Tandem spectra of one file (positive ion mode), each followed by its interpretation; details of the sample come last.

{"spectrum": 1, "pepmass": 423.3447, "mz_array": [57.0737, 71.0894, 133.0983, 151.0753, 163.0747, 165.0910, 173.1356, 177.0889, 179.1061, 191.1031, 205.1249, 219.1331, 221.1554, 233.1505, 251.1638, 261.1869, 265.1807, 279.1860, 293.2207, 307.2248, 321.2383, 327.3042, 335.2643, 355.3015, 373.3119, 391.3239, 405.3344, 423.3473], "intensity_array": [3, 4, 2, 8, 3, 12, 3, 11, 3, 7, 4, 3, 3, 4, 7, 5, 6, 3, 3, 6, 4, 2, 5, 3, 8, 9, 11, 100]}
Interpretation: Tentative composition C26H47O4+. A better scan would help confirm this. Observed at 295 s.

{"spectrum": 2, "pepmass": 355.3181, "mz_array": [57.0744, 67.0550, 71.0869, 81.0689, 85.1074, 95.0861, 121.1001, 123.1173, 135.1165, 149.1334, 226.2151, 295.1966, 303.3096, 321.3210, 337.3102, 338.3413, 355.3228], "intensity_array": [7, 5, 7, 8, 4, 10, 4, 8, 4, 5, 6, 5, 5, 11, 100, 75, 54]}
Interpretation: Tentative composition C22H43O3+. Observed at 280 s.
Annotated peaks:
- m/z 67.0550 C5H7+
- m/z 95.0861 C7H11+
- m/z 123.1173 C9H15+
- m/z 135.1165 C10H15+
- m/z 149.1334 C11H17+
- m/z 337.3102 C22H41O2+
- m/z 355.3228 C22H43O3+ (precursor)
Ranked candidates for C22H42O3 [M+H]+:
- 0.10 4-hydroxybut-2-enyl octadecanoate, CCCCCCCCCCCCCCCCCC(=O)OCC=CCO
- 0.90 something else

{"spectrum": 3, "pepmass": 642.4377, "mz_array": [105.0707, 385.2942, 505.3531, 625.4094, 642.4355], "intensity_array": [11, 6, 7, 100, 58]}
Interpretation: Tentative composition C38H60NO7+. Observed at 296 s.
Annotated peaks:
- m/z 105.0707 C8H9+
- m/z 385.2942 C22H41O5+
- m/z 505.3531 C30H49O6+
- m/z 625.4094 C38H57O7+
- m/z 642.4355 C38H60NO7+ (precursor)
Ranked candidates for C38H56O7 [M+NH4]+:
- 0.10 CCCCCCCCCCCCCCCC(=O)OCC(O)C1OC(c2ccc(C)cc2)OC2COC(c3ccc(C)cc3)OC21 (in silico)
- 0.90 something else

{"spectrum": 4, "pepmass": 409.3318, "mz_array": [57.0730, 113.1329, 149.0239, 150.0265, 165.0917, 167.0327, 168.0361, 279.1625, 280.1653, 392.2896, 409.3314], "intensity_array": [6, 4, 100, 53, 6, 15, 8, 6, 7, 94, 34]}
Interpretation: Tentative composition C25H45O4+. A better scan would help confirm this. Observed at 295 s.

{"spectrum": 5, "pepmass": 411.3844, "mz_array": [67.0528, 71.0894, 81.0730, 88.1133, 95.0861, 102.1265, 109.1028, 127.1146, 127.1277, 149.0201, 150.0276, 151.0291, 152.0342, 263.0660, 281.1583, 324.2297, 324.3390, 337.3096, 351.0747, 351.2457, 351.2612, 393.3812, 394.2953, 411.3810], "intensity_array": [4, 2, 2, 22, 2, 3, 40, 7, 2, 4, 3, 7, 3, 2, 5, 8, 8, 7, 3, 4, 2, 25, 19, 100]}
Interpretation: Tentative composition C26H51O3+. A better scan would help confirm this. Observed at 275 s.

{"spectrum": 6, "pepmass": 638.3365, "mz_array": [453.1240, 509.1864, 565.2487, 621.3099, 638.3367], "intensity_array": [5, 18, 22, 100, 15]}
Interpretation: Tentative composition C33H54NO7P2+. Observed at 293 s.
Annotated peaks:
- m/z 453.1240 C21H27O7P2+
- m/z 509.1864 C25H35O7P2+
- m/z 565.2487 C29H43O7P2+
- m/z 621.3099 C33H51O7P2+
- m/z 638.3367 C33H54NO7P2+ (precursor)
Ranked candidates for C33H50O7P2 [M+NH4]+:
- 0.39 CC(C)(C)c1ccc(OP2OCC3(CO2)COP(=O)(Oc2ccc(C(C)(C)C)cc2C(C)(C)C)OC3)c(C(C)(C)C)c1
- 0.61 something else

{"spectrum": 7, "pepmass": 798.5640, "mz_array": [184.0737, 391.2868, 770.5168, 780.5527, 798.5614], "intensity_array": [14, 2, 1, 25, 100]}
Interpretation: Ion C44H81NO9P+, likely [M+H]+ of C44H80NO9P; structure open. Observed at 282 s.
Annotated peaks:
- m/z 184.0737 C5H15NO4P+
- m/z 391.2868 C24H39O4+
- m/z 780.5527 C44H79NO8P+
- m/z 798.5614 C44H81NO9P+ (precursor)

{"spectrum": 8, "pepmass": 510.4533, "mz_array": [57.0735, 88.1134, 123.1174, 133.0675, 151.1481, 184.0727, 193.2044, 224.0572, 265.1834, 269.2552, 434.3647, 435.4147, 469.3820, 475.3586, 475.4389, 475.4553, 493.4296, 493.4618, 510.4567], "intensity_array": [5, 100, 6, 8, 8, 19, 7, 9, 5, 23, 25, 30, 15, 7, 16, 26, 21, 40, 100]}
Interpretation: Neutral losses: NH3 to 493.4296. Fragments with one fitting formula: 151.1481 C11H19+, 123.1174 C9H15+. No confident formula. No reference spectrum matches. Observed at 296 s.

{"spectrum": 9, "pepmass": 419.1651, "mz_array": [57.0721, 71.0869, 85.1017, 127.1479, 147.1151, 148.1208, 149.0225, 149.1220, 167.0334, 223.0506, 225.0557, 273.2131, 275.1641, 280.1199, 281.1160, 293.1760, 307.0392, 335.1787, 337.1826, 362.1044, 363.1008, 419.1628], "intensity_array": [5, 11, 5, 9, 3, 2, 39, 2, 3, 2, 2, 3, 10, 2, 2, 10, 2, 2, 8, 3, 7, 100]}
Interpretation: Fragments with one fitting formula: 127.1479 C9H19+, 85.1017 C6H13+. No confident formula. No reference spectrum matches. Observed at 275 s.

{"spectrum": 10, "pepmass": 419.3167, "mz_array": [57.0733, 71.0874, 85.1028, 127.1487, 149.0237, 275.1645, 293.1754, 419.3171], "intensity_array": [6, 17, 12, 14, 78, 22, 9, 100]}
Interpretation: Likely Diisononyl phthalate, CC(C)CCCCCCOC(=O)c1ccccc1C(=O)OCCCCCCC(C)C or a close isomer (C26H42O4, [M+H]+). Observed at 290 s.
Annotated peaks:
- m/z 127.1487 C9H19+
- m/z 149.0237 C8H5O3+
- m/z 275.1645 C17H23O3+
- m/z 293.1754 C17H25O4+
- m/z 419.3171 C26H43O4+ (precursor)
Ranked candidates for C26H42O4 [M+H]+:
- 0.76 Diisononyl phthalate, CC(C)CCCCCCOC(=O)c1ccccc1C(=O)OCCCCCCC(C)C
- 0.08 Bis(3,5,5-trimethylhexyl) phthalate, CC(CCOC(=O)c1ccccc1C(=O)OCCC(C)CC(C)(C)C)CC(C)(C)C
- 0.16 something else

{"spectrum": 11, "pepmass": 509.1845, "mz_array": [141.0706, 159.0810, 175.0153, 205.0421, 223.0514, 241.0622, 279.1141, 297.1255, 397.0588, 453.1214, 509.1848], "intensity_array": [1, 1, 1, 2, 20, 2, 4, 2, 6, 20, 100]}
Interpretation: Likely metal adduct ion. Observed at 280 s.

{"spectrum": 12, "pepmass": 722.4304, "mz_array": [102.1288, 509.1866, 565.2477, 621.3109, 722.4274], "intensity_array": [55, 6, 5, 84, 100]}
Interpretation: Fragments with one fitting formula: 102.1288 C6H16N+. Candidate ion formulas, none certain: C35H64NO14+, score 0.36. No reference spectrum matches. Observed at 280 s.

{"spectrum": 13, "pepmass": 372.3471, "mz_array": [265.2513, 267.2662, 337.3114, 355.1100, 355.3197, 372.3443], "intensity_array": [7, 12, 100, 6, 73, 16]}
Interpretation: Neutral losses: H2O + NH3 to 337.3114. Candidate ion formulas, none certain: C22H46NO3+, score 0.88. Under C22H46NO3+: fragment formulas: 355.3197 C22H43O3+, 337.3114 C22H41O2+. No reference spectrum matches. Observed at 280 s.

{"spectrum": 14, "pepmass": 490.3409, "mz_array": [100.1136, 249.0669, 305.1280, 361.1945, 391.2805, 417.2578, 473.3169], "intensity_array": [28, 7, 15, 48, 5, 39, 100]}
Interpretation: Tentative composition C29H49NO3P+. Observed at 278 s.
Annotated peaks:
- m/z 249.0669 C13H14O3P+
- m/z 361.1945 C21H30O3P+
- m/z 417.2578 C25H38O3P+
- m/z 473.3169 C29H46O3P+
Ranked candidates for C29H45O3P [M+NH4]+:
- 0.30 bis(2,4-ditert-butylphenyl) methyl phosphite, COP(Oc1ccc(C(C)(C)C)cc1C(C)(C)C)Oc1ccc(C(C)(C)C)cc1C(C)(C)C
- 0.11 CC(C)(C)c1ccc(OP(C)(=O)Oc2ccc(C(C)(C)C)cc2C(C)(C)C)c(C(C)(C)C)c1
- 0.59 something else

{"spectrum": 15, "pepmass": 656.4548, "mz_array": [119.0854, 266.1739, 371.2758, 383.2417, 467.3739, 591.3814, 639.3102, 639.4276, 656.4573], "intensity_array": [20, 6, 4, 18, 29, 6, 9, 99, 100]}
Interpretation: Neutral losses: NH3 to 639.4276. Fragments with one fitting formula: 119.0854 C9H11+. No confident formula. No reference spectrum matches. Observed at 294 s.

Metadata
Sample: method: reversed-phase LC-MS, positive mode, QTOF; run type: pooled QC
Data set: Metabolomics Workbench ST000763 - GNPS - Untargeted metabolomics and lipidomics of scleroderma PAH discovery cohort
